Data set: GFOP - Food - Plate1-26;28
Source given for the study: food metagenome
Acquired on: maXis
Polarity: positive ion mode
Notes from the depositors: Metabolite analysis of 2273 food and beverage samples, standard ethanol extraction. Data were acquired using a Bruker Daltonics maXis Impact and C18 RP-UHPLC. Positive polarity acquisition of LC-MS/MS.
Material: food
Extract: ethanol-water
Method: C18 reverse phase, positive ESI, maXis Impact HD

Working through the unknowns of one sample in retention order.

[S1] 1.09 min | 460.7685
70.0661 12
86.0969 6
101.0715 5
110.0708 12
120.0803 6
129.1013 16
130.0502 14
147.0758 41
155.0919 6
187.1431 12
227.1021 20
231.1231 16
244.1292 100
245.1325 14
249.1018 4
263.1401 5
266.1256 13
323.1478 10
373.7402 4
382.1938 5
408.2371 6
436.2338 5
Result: Small ions: 155.0919 C6H11N4O+, 147.0758 C5H11N2O3+, 130.0502 C5H8NO3+, 120.0803 C8H10N+, 110.0708 C5H8N3+, 101.0715 C4H9N2O+, 86.0969 C5H12N+.

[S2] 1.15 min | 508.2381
147.0762 4 C5H11N2O3+
151.0458 3
152.0312 3 C5H7NNaO3+
169.0544 4
233.1249 5
244.1326 3 C15H18NO2+
251.1358 4
266.1128 5 C12H16N3O4+
310.1411 2 C17H21NNaO3+
333.1904 14
334.1785 4
361.1810 6
362.1687 7 C16H25N3NaO5+
367.1630 3
373.1741 4
379.1947 53 C16H28N4NaO5+
380.1974 14
395.1612 2
462.2068 3
462.2321 2 C20H33N5NaO6+ (CH2O2 lost)
486.2590 3
508.2376 100 precursor
Result: Ion C21H35N5NaO8+, likely [M+Na]+ of C21H35N5O8; structure open. Class: Polypeptides. This ion alone may not settle the call.

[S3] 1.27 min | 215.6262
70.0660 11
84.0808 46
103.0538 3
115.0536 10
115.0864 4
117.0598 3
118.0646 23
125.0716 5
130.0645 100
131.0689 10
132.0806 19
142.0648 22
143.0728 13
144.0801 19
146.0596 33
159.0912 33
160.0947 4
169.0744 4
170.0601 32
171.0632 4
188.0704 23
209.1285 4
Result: No annotation.

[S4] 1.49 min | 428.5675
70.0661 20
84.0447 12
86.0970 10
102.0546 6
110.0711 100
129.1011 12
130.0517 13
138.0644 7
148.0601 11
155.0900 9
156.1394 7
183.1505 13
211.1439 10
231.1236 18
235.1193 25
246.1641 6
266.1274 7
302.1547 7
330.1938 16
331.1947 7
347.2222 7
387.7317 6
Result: Small ions: 110.0711 C5H8N3+, 102.0546 C4H8NO2+, 86.0970 C5H12N+, 84.0447 C4H6NO+.

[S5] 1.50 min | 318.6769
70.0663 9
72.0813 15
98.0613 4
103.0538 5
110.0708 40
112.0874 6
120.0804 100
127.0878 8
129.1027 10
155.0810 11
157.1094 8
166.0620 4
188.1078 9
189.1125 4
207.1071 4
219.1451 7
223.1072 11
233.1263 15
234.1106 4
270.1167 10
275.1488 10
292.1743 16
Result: Small ions: 110.0708 C5H8N3+, 72.0813 C4H10N+.

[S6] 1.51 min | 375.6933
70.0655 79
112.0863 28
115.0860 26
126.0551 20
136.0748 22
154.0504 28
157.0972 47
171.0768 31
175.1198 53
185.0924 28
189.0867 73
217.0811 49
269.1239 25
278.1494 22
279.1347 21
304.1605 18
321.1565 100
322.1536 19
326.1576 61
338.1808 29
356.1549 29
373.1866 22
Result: Small ions: 157.0972 C7H13N2O2+, 154.0504 C7H8NO3+, 126.0551 C6H8NO2+, 115.0860 C5H11N2O+, 112.0863 C5H10N3+, 70.0655 C4H8N+.

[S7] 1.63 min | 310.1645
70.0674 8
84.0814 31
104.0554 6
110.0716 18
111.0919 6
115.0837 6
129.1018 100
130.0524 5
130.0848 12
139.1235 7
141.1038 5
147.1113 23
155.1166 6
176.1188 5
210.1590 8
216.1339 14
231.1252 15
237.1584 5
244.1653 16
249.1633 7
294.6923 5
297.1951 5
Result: Small ions: 139.1235 C8H15N2+, 129.1018 C6H13N2O+, 111.0919 C6H11N2+, 84.0814 C5H10N+.

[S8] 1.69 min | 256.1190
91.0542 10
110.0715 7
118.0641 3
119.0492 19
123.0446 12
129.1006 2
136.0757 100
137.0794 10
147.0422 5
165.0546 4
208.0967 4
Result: Small ions: 136.0757 C8H10NO+, 123.0446 C7H7O2+, 91.0542 C7H7+. Candidate ion formulas, none certain: C12H18NO5+ 0.22.

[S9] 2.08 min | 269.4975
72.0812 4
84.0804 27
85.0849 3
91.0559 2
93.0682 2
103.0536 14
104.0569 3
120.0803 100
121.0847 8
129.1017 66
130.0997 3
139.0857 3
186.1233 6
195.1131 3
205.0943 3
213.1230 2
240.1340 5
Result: Unknown.

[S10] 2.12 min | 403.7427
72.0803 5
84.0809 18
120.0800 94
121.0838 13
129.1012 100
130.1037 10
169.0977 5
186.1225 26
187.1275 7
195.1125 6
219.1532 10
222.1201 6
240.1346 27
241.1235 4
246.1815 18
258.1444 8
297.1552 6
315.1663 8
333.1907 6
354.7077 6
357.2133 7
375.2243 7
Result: Small ions: 120.0800 C8H10N+, 84.0809 C5H10N+.

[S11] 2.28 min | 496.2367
129.1001 3
165.0275 14 C5H6N2NaO3+
186.1252 4 C11H17NNa+
214.1110 5
230.1134 4
236.0986 9 C6H14N5O5+
243.1335 4 C11H19N2O4+
254.1126 16 C11H16N3O4+
255.1139 4
282.0388 4
300.0493 4
337.1439 6
338.1476 3
365.1453 4
366.1275 4
380.1348 3
383.1528 100 C14H24N4NaO7+
384.1625 15
496.2356 81 precursor
Result: Ion C20H35N5NaO8+, likely [M+Na]+ of C20H35N5O8; structure open. This ion alone may not settle the call.

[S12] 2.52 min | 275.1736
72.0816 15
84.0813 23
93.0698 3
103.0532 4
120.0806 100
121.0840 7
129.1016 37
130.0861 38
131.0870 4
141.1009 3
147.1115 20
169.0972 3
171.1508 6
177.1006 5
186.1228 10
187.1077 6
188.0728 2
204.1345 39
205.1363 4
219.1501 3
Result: Small ions: 130.0861 C6H12NO2+, 120.0806 C8H10N+, 84.0813 C5H10N+.

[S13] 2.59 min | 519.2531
136.0754 10 C8H10NO+
147.0762 15 C5H11N2O3+
227.1053 5
230.1149 8 C12H17NNaO2+
244.1301 49 C13H19NNaO2+
245.1352 7
249.1604 5
262.1562 9 C17H21NNa+
308.1579 7 C13H23N3NaO4+
387.2066 4
404.2267 12 C18H31N5NaO4+
405.2119 28
406.2232 5
407.2165 4
430.1469 4
430.2415 59 C20H33N5NaO4+ (C2H3NO3 lost)
431.2451 16
475.2665 4
491.2339 3
502.2285 41 C22H33N5NaO7+ (NH3 lost)
503.2336 12
519.2535 100 precursor
Result: Ion C22H36N6NaO7+, likely [M+Na]+ of C22H36N6O7; structure open. Class: Polypeptides.
Structure candidates for C22H36N6O7 [M+Na]+, most likely first: CCC(C)C(NC(=O)C1CCCN1C(=O)CN)C(=O)N1CCCC1C(=O)NC(CC(N)=O)C(=O)O 0.08 | CC(C)CC(NC(=O)C1CCCN1C(=O)CN)C(=O)N1CCCC1C(=O)NC(CC(N)=O)C(=O)O (in silico) 0.03 | not listed 0.89

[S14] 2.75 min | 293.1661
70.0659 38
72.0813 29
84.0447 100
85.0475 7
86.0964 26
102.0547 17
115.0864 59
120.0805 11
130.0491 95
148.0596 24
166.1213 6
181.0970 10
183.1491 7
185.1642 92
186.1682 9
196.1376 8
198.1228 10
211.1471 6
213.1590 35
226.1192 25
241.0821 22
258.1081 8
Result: Small ions: 120.0805 C8H10N+, 115.0864 C5H11N2O+, 86.0964 C5H12N+, 84.0447 C4H6NO+, 72.0813 C4H10N+.

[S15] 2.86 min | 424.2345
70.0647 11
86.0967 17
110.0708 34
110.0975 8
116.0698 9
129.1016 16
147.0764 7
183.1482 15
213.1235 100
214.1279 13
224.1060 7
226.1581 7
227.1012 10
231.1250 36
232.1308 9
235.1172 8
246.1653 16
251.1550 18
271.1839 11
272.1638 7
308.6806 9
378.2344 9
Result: Small ions: 147.0764 C5H11N2O3+, 110.0708 C5H8N3+, 86.0967 C5H12N+, 70.0647 C4H8N+. Candidate ion formulas, none certain: C23H30N5O3+ 0.17.
